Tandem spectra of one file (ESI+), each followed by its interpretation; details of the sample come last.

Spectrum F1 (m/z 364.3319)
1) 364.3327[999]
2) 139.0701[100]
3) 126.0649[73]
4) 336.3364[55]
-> Tentative composition C22H42N3O+. A better scan would help confirm this. (p = 0.74). Retention 506 s.
Annotated peaks: m/z 364.3327 C22H42N3O+ precursor; m/z 336.3364 C21H42N3+ loss of CO; m/z 126.0649 C5H8N3O+

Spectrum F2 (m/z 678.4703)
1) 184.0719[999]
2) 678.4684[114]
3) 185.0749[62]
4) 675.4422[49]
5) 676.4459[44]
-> Probably PC 27:1;O, C35H68NO9P, as [M+H]+. (p = 0.71). Retention 521 s.

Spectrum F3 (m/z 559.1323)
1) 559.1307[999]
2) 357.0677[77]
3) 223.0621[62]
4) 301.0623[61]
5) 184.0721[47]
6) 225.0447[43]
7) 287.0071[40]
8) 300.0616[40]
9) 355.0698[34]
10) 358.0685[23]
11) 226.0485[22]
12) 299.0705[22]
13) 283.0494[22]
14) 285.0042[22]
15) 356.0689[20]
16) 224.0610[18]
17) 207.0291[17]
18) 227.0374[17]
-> Likely siloxane background ion. A better scan would help confirm this. (p = 0.93). Retention 537 s.

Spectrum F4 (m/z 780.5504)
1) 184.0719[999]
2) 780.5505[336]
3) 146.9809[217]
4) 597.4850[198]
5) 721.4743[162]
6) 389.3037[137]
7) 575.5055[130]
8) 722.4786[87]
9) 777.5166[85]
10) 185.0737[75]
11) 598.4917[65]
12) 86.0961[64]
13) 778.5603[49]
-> Tentative composition C42H80NNaO8P+. Class: Glycerophospholipids. (p = 0.62). Retention 548 s.
Annotated peaks: m/z 780.5505 C42H80NNaO8P+ precursor; m/z 721.4743 C39H71NaO8P+ loss of C3H9N; m/z 146.9809 C2H5NaO4P+; m/z 86.0961 C5H12N+

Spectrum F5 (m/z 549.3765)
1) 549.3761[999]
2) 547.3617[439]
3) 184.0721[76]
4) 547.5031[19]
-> Ion formula C30H54NaO7+; adduct and structure open. A better scan would help confirm this. Retention 552 s.

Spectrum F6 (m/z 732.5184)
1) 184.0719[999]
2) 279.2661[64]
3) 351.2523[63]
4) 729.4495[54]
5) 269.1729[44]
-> Tentative composition C39H75NO9P+. (p = 0.64). Retention 554 s.
Annotated peaks: m/z 351.2523 C21H35O4+; m/z 279.2661 C19H35O+; m/z 269.1729 C15H25O4+

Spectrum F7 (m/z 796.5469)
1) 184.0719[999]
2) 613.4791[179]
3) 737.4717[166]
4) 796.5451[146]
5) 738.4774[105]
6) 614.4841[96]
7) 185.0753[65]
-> Tentative composition C42H80NNaO9P+. Class: Glycerophospholipids. (p = 0.64). Retention 562 s.
Annotated peaks: m/z 796.5451 C42H80NNaO9P+ precursor; m/z 737.4717 C39H71NaO9P+ loss of C3H9N

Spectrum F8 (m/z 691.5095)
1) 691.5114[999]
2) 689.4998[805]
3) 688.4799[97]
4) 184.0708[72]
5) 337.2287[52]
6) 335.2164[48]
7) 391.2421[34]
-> Ion formula C39H72NaO8+; adduct and structure open. A better scan would help confirm this. Retention 568 s.

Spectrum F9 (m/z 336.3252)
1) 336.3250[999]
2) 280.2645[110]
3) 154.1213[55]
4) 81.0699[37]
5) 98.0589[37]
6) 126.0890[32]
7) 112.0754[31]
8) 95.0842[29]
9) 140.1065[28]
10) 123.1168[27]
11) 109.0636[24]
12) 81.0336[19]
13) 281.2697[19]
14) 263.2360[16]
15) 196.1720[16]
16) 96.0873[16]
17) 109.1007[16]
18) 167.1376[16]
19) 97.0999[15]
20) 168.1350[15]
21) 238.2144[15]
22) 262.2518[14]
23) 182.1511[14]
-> Probably FA 18:2 amide of isobutylamine, C22H41NO, as [M+H]+. (p = 0.88). Retention 572 s.
Annotated peaks: m/z 336.3250 C22H42NO+ precursor; m/z 280.2645 C18H34NO+ loss of C4H8; m/z 263.2360 C18H31O+ loss of C4H11N; m/z 262.2518 C18H32N+ loss of C4H10O; m/z 238.2144 C15H28NO+ loss of C7H14; m/z 182.1511 C11H20NO+ loss of C11H22; m/z 154.1213 C9H16NO+ loss of C13H26; m/z 140.1065 C8H14NO+ loss of C14H28; m/z 126.0890 C7H12NO+; m/z 123.1168 C9H15+; m/z 112.0754 C6H10NO+; m/z 109.1007 C8H13+; m/z 109.0636 C7H9O+; m/z 98.0589 C5H8NO+; m/z 97.0999 C7H13+; m/z 95.0842 C7H11+; m/z 81.0699 C6H9+; m/z 81.0336 C5H5O+

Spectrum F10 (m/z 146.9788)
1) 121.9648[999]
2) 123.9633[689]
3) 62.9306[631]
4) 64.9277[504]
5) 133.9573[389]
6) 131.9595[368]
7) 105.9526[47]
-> Likely inorganic or metal-containing ion. (p = 0.80). Retention 588 s.

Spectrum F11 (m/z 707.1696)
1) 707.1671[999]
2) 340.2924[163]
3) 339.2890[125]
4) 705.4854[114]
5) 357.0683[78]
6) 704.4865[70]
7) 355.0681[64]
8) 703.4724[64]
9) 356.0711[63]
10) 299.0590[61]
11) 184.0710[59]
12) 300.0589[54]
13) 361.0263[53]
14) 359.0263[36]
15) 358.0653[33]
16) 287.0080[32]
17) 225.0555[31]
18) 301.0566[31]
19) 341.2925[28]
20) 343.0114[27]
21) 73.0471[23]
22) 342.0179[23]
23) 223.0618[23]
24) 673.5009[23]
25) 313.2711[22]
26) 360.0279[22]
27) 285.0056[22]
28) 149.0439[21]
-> Likely siloxane background ion. A better scan would help confirm this. (p = 0.93). Retention 603 s.

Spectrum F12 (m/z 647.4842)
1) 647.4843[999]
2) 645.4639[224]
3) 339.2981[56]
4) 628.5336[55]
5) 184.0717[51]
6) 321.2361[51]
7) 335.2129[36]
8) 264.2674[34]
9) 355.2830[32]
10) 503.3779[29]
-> Tentative composition C37H68NaO7+. A better scan would help confirm this. Retention 605 s.

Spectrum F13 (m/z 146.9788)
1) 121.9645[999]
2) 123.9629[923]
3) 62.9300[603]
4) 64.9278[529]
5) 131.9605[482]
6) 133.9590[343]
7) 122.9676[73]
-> Likely inorganic or metal-containing ion. (p = 0.80). Retention 619 s.

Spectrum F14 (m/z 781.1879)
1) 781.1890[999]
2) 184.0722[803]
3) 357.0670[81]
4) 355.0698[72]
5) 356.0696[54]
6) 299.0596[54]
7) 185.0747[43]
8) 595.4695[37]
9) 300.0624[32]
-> Likely siloxane background ion. A better scan would help confirm this. (p = 0.93). Retention 630 s.

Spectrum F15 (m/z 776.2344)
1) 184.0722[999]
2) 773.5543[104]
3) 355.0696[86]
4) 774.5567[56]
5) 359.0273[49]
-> Likely siloxane background ion. (p = 0.95). Retention 631 s.

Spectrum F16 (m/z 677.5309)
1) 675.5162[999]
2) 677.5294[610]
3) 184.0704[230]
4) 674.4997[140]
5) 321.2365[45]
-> Tentative composition C39H74NaO7+. A better scan would help confirm this. Retention 633 s.

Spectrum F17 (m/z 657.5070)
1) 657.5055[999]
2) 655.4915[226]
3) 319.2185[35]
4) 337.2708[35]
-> Ion formula C39H70NaO6+; adduct and structure open. Retention 645 s.

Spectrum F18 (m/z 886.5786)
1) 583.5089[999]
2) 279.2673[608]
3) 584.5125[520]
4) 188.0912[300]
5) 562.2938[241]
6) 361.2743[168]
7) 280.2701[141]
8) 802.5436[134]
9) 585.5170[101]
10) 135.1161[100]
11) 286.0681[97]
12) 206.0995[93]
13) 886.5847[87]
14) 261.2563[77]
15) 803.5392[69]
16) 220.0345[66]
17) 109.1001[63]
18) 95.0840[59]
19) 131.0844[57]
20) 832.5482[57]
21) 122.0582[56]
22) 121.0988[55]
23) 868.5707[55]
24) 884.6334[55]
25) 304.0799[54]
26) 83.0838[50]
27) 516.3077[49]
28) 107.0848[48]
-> Tentatively CCCCCC=CCC=CCC=CCC=CCCCC(=O)OC(COC=CCCCCCCCCCCCCCC)COP(=O)(O)OCCNCC1(O)OCC(O)C(O)C1O or a related isomer (C47H84NO12P, [M+H]+). Class: Glycerophospholipids. (p = 0.67). Retention 647 s.
Annotated peaks: m/z 886.5847 C47H85NO12P+ precursor; m/z 868.5707 C47H83NO11P+ loss of H2O; m/z 803.5392 C43H80O11P+ loss of C4H5NO; m/z 584.5125 C35H71NO3P+; m/z 583.5089 C39H67O3+; m/z 562.2938 C23H49NO12P+; m/z 279.2673 C19H35O+; m/z 261.2563 C19H33+; m/z 220.0345 C7H11NO5P+; m/z 206.0995 C8H16NO5+; m/z 188.0912 C8H14NO4+; m/z 135.1161 C10H15+; m/z 131.0844 C10H11+; m/z 122.0582 C7H8NO+; m/z 121.0988 C9H13+; m/z 109.1001 C8H13+; m/z 107.0848 C8H11+; m/z 95.0840 C7H11+; m/z 83.0838 C6H11+
Structure candidates for C47H84NO12P [M+H]+, most likely first: 0.67 CCCCCC=CCC=CCC=CCC=CCCCC(=O)OC(COC=CCCCCCCCCCCCCCC)COP(=O)(O)OCCNCC1(O)OCC(O)C(O)C1O; 0.33 none of these

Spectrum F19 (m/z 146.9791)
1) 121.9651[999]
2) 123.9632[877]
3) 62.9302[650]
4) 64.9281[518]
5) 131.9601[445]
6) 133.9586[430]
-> Likely inorganic or metal-containing ion. (p = 0.80). Retention 650 s.

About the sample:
Source given for the study: food metagenome
Instrument: maXis
Method: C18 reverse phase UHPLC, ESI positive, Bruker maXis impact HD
Setting: solid material, frozen
Material: Beef_steaks_and_meat_cooked
Extract: ethanol-water (19:1)
Title: GFOP - Food - Beverage - Data set 1
Accession: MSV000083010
